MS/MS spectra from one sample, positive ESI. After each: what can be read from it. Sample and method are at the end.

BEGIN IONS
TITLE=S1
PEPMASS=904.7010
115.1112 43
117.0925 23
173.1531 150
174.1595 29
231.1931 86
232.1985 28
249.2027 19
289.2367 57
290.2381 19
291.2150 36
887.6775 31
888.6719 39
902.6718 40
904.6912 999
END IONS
Tentative composition C46H98NO15+. This ion alone may not settle the call. Eluted at 473 s.
Annotated peaks: 115.1112 C7H15O+; 173.1531 C10H21O2+; 231.1931 C13H27O3+; 249.2027 C13H29O4+; 289.2367 C16H33O4+; 291.2150 C15H31O5+; 904.6912 C46H98NO15+ (precursor)

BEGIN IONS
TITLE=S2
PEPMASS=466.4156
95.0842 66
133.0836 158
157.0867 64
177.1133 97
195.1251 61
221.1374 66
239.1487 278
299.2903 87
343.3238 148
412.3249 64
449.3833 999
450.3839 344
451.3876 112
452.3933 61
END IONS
C25H56NO6+; most likely C25H52O6 as [M+NH4]+. No structure assigned. Eluted at 461 s.
Structure candidates for C25H52O6 [M+NH4]+, most likely first: 0.45 CCCCCCCCCCCCCCCOCCOCCOCCOCCOCCO; 0.07 CC(C)CCCC(C)CCCC(C)CCOCCOCCOCCOCCOCCO; 0.48 something else
Annotated peaks: 95.0842 C7H11+; 157.0867 C8H13O3+; 239.1487 C10H23O6+; 449.3833 C25H53O6+ loss of NH3

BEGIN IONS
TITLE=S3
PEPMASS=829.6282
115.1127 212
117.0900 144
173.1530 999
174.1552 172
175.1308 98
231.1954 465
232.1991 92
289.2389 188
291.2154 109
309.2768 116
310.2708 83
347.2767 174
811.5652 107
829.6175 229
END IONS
C43H89O14+; most likely C43H88O14 as [M+H]+. No structure assigned. Likely class: Organooxygen compounds. Eluted at 457 s.
Structure candidates for C43H88O14 [M+H]+, most likely first: 0.18 CCCCOC(C)COC(C)COC(C)COC(C)COC(C)COC(C)COC(C)COC(C)COC(C)COC(C)COC(C)COC(C)COC(C)CO; 0.08 CCCCOCC(C)OCC(C)OCC(C)OCC(C)OCC(C)OCC(C)OCC(C)OCC(C)OCC(C)OCC(C)OCC(C)OCC(C)OCC(C)O (in silico); 0.05 CCCCOCCCOCCCOCCCOCCCOCCCOCCCOCCCOCCCOCCCOCCCOCCCOCCCOCCCO; 0.69 something else
Annotated peaks: 115.1127 C7H15O+; 117.0900 C6H13O2+; 173.1530 C10H21O2+; 175.1308 C9H19O3+; 231.1954 C13H27O3+; 289.2389 C16H33O4+; 291.2154 C15H31O5+; 309.2768 C20H37O2+; 347.2767 C19H39O5+; 829.6175 C43H89O14+ (precursor)

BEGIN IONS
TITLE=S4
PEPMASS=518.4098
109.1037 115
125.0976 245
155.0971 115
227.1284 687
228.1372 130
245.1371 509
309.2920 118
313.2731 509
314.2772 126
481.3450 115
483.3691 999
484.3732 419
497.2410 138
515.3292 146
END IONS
Tentative composition C28H56NO7+. Eluted at 469 s.
Annotated peaks: 227.1284 C12H19O4+; 228.1372 C15H18NO+; 245.1371 C12H21O5+; 313.2731 C19H37O3+; 483.3691 C28H51O6+ loss of H2O + NH3

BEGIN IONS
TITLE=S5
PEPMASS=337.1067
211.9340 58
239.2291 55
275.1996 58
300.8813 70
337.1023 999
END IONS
Tentative composition C20H17O5+. Eluted at 536 s.

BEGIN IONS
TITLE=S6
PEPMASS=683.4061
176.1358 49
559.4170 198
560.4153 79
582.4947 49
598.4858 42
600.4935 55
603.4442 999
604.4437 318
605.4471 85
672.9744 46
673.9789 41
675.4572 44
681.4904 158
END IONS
C31H64NaO12S+; most likely C31H64O12S as [M+Na]+. No structure assigned. Eluted at 491 s.
Structure candidates for C31H64O12S [M+Na]+, most likely first: 0.21 CCCCCCCCCCCCCCCOCCOCCOCCOCCOCCOCCOCCOCCOS(=O)(=O)O (in silico); 0.79 something else
Annotated peaks: 559.4170 C29H60NaO8+; 603.4442 C31H64NaO9+ loss of SO3

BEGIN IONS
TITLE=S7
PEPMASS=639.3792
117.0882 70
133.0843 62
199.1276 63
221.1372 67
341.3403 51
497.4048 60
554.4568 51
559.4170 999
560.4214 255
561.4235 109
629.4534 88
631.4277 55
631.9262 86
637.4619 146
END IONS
C29H60NaO11S+; most likely C29H60O11S as [M+Na]+. No structure assigned. A better scan would help confirm this. Eluted at 491 s.
Structure candidates for C29H60O11S [M+Na]+, most likely first: 0.13 CCCCCCCCCCCCCCCOCCOCCOCCOCCOCCOCCOCCOS(=O)(=O)O (in silico); 0.87 something else
Annotated peaks: 133.0843 C6H13O3+; 199.1276 C9H20NaO3+; 341.3403 C22H45O2+; 559.4170 C29H60NaO8+ loss of SO3

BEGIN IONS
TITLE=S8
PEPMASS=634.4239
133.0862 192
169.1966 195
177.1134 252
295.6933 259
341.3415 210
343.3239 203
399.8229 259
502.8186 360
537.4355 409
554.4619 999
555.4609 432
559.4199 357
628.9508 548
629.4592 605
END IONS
Tentative composition C29H64NO11S+. A better scan would help confirm this. Eluted at 492 s.

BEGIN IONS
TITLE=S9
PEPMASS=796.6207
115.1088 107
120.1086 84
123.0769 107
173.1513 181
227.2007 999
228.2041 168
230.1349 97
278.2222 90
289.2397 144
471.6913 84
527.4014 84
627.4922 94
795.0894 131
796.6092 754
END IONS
C42H86NO12+; most likely C42H82O12 as [M+NH4]+. No structure assigned. A better scan would help confirm this. Eluted at 548 s.
Structure candidates for C42H82O12 [M+NH4]+, most likely first: 0.41 CCCCCCCCCCCC(=O)OCCOCCOCCOCCOCCOCCOCCOCCOCCOC(=O)CCCCCCCCCCC; 0.59 something else
Annotated peaks: 173.1513 C10H21O2+; 227.2007 C14H27O2+; 230.1349 C11H20NO4+; 796.6092 C42H86NO12+ (precursor)

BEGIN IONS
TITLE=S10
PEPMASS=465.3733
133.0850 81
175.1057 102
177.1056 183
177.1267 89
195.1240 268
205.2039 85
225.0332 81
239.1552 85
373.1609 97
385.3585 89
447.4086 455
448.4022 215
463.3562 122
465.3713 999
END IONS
Tentative composition C30H50NaO2+. This ion alone may not settle the call. Much of the strong signal is not assigned to this ion. Eluted at 516 s.

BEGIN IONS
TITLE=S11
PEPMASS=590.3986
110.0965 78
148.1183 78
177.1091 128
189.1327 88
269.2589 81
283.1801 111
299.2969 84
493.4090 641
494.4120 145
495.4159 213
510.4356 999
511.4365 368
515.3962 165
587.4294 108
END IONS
Tentative composition C27H60NO10S+. A better scan would help confirm this. Eluted at 488 s.

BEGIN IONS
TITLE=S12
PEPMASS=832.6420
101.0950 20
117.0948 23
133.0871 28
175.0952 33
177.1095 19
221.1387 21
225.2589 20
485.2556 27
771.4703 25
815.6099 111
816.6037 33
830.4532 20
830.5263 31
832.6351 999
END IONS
Tentative composition C42H90NO14+. A better scan would help confirm this. Eluted at 469 s.
Annotated peaks: 101.0950 C6H13O+; 175.0952 C8H15O4+; 177.1095 C8H17O4+; 221.1387 C10H21O5+; 225.2589 C16H33+; 815.6099 C42H87O14+ loss of NH3; 816.6037 C41H86NO14+ loss of CH4; 832.6351 C42H90NO14+ (precursor)

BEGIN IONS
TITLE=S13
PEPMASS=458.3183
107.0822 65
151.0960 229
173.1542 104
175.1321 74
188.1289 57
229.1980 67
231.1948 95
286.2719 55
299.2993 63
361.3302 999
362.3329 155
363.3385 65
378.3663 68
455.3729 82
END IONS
Tentative composition C21H48NO7S+. A better scan would help confirm this. Eluted at 471 s.
Structure candidates for C21H44O7S [M+NH4]+, most likely first: 0.39 2-[2-(2-pentadecoxyethoxy)ethoxy]ethyl hydrogen sulfate, CCCCCCCCCCCCCCCOCCOCCOCCOS(=O)(=O)O; 0.61 something else
Annotated peaks: 151.0960 C6H15O4+; 173.1542 C10H21O2+; 175.1321 C9H19O3+; 188.1289 C9H18NO3+; 229.1980 C14H29S+; 231.1948 C13H27O3+; 286.2719 C17H36NO2+; 361.3302 C21H45O4+ loss of H3NO3S

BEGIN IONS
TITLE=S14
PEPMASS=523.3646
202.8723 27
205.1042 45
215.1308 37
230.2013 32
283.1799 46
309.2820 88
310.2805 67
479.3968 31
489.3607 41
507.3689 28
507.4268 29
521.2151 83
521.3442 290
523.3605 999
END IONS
Tentative composition C28H52NaO7+. This ion alone may not settle the call. Eluted at 467 s.

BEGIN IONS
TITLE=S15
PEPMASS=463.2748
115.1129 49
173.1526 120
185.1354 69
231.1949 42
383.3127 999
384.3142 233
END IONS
Tentatively 2-[2-(2-pentadecoxyethoxy)ethoxy]ethyl hydrogen sulfate, CCCCCCCCCCCCCCCOCCOCCOCCOS(=O)(=O)O or a related isomer (C21H44O7S, [M+Na]+). Eluted at 471 s.
Structure candidates for C21H44O7S [M+Na]+, most likely first: 0.51 2-[2-(2-pentadecoxyethoxy)ethoxy]ethyl hydrogen sulfate, CCCCCCCCCCCCCCCOCCOCCOCCOS(=O)(=O)O; 0.49 something else
Annotated peaks: 115.1129 C7H15O+; 173.1526 C10H21O2+; 185.1354 C11H21S+; 231.1949 C13H27O3+; 383.3127 C21H44NaO4+ loss of SO3

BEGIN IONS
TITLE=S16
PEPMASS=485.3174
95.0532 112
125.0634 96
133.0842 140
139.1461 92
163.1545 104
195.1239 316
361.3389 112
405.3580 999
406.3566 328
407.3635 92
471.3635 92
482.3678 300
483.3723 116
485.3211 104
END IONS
C23H49O8S+; most likely C23H48O8S as [M+H]+. No structure assigned. Likely class: Organic sulfuric acids and derivatives. A better scan would help confirm this. Eluted at 478 s.
Structure candidates for C23H48O8S [M+H]+, most likely first: 0.42 CCCCCCCCCCCCCCCOCCOCCOCCOCCOS(=O)(=O)O; 0.58 something else
Annotated peaks: 133.0842 C6H13O3+; 139.1461 C10H19+; 195.1239 C8H19O5+; 405.3580 C23H49O5+ loss of SO3

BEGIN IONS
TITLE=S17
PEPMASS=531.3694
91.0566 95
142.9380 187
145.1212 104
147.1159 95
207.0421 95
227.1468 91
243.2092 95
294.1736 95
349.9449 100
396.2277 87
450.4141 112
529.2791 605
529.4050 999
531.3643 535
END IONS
Tentative composition C30H52NaO6+. This ion alone may not settle the call. Much of the strong signal is not assigned to this ion. Eluted at 481 s.

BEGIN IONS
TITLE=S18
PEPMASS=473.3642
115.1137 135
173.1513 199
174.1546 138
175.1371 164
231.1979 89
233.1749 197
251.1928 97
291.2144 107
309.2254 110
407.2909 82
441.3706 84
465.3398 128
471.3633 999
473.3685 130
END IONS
Tentative composition C30H49O4+. A better scan would help confirm this. Much of the strong signal is not assigned to this ion. Eluted at 484 s.

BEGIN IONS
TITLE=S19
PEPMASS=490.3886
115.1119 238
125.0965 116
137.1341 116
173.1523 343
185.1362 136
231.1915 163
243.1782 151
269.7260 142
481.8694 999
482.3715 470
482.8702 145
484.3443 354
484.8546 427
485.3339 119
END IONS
Tentative composition C30H52NO4+. A better scan would help confirm this. Much of the strong signal is not assigned to this ion. Eluted at 482 s.

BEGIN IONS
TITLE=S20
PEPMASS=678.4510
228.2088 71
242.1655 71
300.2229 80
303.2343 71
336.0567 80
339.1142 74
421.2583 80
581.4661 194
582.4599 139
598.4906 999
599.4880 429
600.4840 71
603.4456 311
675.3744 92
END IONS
Tentative composition C31H68NO12S+. This ion alone may not settle the call. Eluted at 493 s.

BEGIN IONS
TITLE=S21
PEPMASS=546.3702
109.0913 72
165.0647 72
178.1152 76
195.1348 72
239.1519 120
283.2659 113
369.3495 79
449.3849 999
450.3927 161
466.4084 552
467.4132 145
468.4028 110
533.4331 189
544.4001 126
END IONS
Tentative composition C25H56NO9S+. A better scan would help confirm this. Eluted at 485 s.

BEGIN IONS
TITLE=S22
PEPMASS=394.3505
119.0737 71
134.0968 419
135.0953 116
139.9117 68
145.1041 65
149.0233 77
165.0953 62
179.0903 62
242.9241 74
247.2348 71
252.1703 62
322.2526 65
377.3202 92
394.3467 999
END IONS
Tentative composition C28H44N+. A better scan would help confirm this. Eluted at 550 s.

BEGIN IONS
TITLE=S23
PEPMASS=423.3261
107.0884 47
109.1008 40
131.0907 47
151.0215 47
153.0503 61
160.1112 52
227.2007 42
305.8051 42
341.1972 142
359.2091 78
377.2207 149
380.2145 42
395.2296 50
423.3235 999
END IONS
Tentative composition C27H44NaO2+. This ion alone may not settle the call. Eluted at 492 s.

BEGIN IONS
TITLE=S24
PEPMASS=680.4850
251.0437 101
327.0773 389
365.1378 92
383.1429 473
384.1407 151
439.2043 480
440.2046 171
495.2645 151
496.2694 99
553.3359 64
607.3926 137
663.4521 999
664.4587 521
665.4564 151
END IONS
[M+NH4]+ of C42H63O4P, probably Tris(2,4-di-tert-butylphenyl)phosphate, CC(C)(C)c1ccc(OP(=O)(Oc2ccc(C(C)(C)C)cc2C(C)(C)C)Oc2ccc(C(C)(C)C)cc2C(C)(C)C)c(C(C)(C)C)c1. Eluted at 518 s.
Structure candidates for C42H63O4P [M+NH4]+, most likely first: 0.82 Tris(2,4-di-tert-butylphenyl)phosphate, CC(C)(C)c1ccc(OP(=O)(Oc2ccc(C(C)(C)C)cc2C(C)(C)C)Oc2ccc(C(C)(C)C)cc2C(C)(C)C)c(C(C)(C)C)c1; 0.18 something else
Annotated peaks: 251.0437 C12H12O4P+; 383.1429 C22H24O4P+; 439.2043 C26H32O4P+; 495.2645 C30H40O4P+; 553.3359 C34H50O4P+; 607.3926 C38H56O4P+ loss of C4H11N; 663.4521 C42H64O4P+ loss of NH3

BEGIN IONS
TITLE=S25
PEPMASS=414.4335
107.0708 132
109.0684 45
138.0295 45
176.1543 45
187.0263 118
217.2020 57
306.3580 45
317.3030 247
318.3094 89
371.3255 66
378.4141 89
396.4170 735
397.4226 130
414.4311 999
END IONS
Tentative composition C26H56NO2+. A better scan would help confirm this. Eluted at 458 s.

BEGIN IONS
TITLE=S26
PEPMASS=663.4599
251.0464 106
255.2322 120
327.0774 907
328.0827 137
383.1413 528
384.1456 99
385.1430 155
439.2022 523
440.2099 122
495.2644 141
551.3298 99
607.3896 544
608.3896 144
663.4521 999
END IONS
Tentative composition C42H64O4P+. Eluted at 521 s.
Annotated peaks: 383.1413 C22H24O4P+; 439.2022 C26H32O4P+; 495.2644 C30H40O4P+; 551.3298 C34H48O4P+; 607.3896 C38H56O4P+ loss of C4H8; 663.4521 C42H64O4P+ (precursor)

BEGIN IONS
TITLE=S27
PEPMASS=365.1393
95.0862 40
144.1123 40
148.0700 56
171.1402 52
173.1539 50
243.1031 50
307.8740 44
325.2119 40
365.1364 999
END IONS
Composition C20H22NaO5+; not identified further. This ion alone may not settle the call. Eluted at 509 s.

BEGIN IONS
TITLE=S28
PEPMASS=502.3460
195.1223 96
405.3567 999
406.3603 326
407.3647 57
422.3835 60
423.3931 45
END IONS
Tentatively CCCCCCCCCCCCCCCOCCOCCOCCOCCOS(=O)(=O)O or a related isomer (C23H48O8S, [M+NH4]+). Eluted at 479 s.
Structure candidates for C23H48O8S [M+NH4]+, most likely first: 0.51 CCCCCCCCCCCCCCCOCCOCCOCCOCCOS(=O)(=O)O; 0.49 something else
Annotated peaks: 195.1223 C8H19O5+; 405.3567 C23H49O5+ loss of H3NO3S

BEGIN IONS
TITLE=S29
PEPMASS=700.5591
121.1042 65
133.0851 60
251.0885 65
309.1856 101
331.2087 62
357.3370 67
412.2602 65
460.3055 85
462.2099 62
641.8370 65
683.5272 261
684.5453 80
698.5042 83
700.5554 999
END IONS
Tentative composition C36H78NO11+. A better scan would help confirm this. Eluted at 475 s.

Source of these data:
Sample origin: Homo sapiens
Acquired on: maXis
This injection: material: skin swab
Project: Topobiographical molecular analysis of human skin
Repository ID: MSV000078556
